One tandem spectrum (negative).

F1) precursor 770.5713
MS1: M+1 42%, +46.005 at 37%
283.2656/31%, 301.8034/34%, 304.1260/26%, 307.2639/100% [C20H35O2-], 308.1634/21% [C13H27NO5P-], 385.4527/25%, 526.4036/22% [C30H57NO4P-]
-> Probably PE 38:2, C43H82NO8P, as [M-H]-. RT = 422 s Collision energy 40.

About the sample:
Sample origin: Homo sapiens
Acquired on: Thermo Q Exactive HF hybrid Orbitrap
Study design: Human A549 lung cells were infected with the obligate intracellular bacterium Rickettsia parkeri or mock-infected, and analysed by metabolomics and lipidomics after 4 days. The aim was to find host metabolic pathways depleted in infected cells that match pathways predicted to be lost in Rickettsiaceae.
This injection: time: 4 days; strain: A549; treatment: mock infection (DMEM only); material: A549 cells
Project: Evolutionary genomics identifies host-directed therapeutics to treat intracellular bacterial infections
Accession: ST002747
